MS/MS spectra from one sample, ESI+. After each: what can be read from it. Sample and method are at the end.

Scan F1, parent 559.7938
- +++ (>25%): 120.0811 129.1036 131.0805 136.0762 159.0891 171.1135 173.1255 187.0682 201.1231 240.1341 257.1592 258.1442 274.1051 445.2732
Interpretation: By mass alone: 136.0762 C8H10NO+, 131.0805 C5H11N2O2+. Commonly read as 136.0762 (tyrosine immonium), though other structures fit. Retention 244 s.

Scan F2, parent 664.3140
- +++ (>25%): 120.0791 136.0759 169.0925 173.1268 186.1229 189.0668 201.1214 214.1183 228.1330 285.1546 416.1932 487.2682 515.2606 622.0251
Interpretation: Best ion formula, uncertain: C27H50N7O8S2+. Confidence 0.55. Retention 256 s.
Peak formulas, by exact mass: 228.1330: C10H18N3O3+ | 214.1183: C9H16N3O3+ | 186.1229: C8H16N3O2+ | 136.0759: C8H10NO+

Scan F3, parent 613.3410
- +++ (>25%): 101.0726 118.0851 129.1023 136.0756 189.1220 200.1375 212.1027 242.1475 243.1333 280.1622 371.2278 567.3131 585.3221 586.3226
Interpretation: By mass alone: 118.0851 C5H12NO2+. Retention 243 s.

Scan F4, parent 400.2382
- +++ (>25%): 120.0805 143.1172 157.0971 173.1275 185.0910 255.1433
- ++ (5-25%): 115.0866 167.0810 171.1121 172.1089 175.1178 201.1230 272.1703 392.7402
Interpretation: By mass alone: 115.0866 C5H11N2O+. Retention 237 s.

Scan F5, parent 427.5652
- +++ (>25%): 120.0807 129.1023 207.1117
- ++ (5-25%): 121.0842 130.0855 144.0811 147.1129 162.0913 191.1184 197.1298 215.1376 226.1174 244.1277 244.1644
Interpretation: By mass alone: 144.0811 C10H10N+. Retention 259 s.

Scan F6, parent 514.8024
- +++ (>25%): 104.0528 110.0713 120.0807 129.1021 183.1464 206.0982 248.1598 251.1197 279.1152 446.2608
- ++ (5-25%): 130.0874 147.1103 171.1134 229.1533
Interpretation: No annotation. Retention 236 s.

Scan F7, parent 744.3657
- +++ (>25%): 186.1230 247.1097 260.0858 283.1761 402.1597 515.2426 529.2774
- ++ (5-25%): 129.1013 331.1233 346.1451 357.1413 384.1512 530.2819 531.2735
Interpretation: No confident match or formula. Retention 263 s.

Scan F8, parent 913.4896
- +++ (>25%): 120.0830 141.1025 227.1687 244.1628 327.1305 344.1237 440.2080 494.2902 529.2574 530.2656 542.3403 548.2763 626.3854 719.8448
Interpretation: By mass alone: 141.1025 C7H13N2O+. Retention 266 s.

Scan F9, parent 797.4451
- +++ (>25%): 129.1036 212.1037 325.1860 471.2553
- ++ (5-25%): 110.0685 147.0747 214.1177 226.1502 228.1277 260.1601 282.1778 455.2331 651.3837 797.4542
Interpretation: Best ion formula, uncertain: C35H61N10O11+. This scan alone may not settle the call. Confidence 0.73. Retention 247 s.
Peak formulas, by exact mass: 797.4542: C35H61N10O11+ (precursor) | 214.1177: C9H16N3O3+

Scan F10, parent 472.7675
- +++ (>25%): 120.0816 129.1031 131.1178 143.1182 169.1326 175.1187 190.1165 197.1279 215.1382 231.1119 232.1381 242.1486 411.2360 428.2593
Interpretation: By mass alone: 143.1182 C7H15N2O+. Retention 241 s.

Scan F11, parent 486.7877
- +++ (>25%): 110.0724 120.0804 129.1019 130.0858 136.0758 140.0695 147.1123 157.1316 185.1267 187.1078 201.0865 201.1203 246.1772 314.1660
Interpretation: No confident match or formula. Retention 243 s.

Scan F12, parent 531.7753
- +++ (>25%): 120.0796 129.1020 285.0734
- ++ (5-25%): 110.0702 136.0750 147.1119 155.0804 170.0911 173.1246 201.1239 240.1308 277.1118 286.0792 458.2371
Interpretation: By mass alone: 147.1119 C6H15N2O2+. Retention 250 s.

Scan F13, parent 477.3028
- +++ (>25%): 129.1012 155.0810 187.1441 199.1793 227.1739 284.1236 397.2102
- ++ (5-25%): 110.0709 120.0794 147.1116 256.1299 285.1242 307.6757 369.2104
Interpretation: By mass alone: 147.1116 C6H15N2O2+. Retention 261 s.

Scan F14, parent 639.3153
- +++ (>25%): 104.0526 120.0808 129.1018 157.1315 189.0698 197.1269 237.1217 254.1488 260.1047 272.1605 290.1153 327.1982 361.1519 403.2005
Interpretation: C29H47N6O8S+; most likely C29H46N6O8S as [M+H]+. No structure assigned. This scan alone may not settle the call. Confidence 0.82. Retention 262 s.
Peak formulas, by exact mass: 403.2005: C17H31N4O5S+ | 272.1605: C12H22N3O4+ | 254.1488: C12H20N3O3+ | 237.1217: C12H17N2O3+ | 197.1269: C10H17N2O2+ | 104.0526: C4H10NS+

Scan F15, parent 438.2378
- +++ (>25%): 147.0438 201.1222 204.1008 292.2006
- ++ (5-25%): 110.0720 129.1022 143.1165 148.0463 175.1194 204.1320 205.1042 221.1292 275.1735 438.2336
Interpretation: Tentatively Dicoumaroyl Spermidine, O=C(C=Cc1ccc(O)cc1)NCCCCNCCCNC(=O)C=Cc1ccc(O)cc1 (C25H31N3O4, [M+H]+). Confidence 0.55. Retention 236 s.
Candidates for C25H31N3O4 [M+H]+, with the chance of each: Dicoumaroyl Spermidine, O=C(C=Cc1ccc(O)cc1)NCCCCNCCCNC(=O)C=Cc1ccc(O)cc1: 55% | O=C1CC(c2ccc(O)cc2)NCCCN(C(=O)C=Cc2ccc(O)cc2)CCCCN1: 14% | not listed: 31%
Peak formulas, by exact mass: 438.2336: C25H32N3O4+ (precursor) | 292.2006: C16H26N3O2+ | 275.1735: C16H23N2O2+ | 221.1292: C12H17N2O2+ | 204.1008: C12H14NO2+ | 201.1222: C9H17N2O3+ | 147.0438: C9H7O2+ | 143.1165: C7H15N2O+

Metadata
Species: Mus musculus
MS platform: maXis
Preparation in this study: Aqueous and organic extraction fractions; LC-MS on a Bruker maXis QTOF.
Extract: aqueous
Data set: Mouse dataset
MassIVE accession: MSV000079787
